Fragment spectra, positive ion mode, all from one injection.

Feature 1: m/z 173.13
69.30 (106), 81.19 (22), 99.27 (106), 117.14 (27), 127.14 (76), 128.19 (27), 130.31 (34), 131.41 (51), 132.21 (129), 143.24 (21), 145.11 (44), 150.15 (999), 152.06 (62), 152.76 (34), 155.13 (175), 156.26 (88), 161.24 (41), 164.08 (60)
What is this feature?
Best ion formula, uncertain: C8H17N2O2+. This spectrum alone may not be enough to confirm it. RT 13.2 min. Energy setting: 35.

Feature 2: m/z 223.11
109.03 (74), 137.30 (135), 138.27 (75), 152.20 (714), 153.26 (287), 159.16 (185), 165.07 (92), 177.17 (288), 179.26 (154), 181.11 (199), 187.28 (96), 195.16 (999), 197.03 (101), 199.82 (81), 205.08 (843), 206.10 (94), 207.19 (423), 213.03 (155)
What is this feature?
Best ion formula, uncertain: C11H15N2O3+. This spectrum alone may not be enough to confirm it. RT 12.0 min. Energy setting: 35.

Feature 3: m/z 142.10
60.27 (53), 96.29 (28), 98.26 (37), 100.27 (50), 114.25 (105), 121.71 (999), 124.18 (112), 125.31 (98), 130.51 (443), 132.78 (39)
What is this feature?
Best ion formula, uncertain: C6H12N3O+. This spectrum alone may not be enough to confirm it. RT 18.5 min. Energy setting: 35.

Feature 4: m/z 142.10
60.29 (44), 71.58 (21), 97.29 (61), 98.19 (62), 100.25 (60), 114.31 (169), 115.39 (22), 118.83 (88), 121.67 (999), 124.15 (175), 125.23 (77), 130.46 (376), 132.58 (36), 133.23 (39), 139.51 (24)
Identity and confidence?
Best ion formula, uncertain: C6H12N3O+. This spectrum alone may not be enough to confirm it. RT 20.6 min. Energy setting: 35.

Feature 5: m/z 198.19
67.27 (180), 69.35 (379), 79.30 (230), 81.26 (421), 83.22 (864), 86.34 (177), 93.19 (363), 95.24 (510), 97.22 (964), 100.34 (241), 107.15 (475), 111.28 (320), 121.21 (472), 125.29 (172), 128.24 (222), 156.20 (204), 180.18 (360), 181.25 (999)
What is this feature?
Best ion formula, uncertain: C12H24NO+. This spectrum alone may not be enough to confirm it. RT 14.8 min. Energy setting: 35.

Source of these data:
Organism listed for the study: Spinacia oleracea
Instrument: LTQ-FT (Thermo Fisher Scientific)
This injection: tissue: leaf; cultivar: Kanaji; organism: Spinacia oleracea
Project: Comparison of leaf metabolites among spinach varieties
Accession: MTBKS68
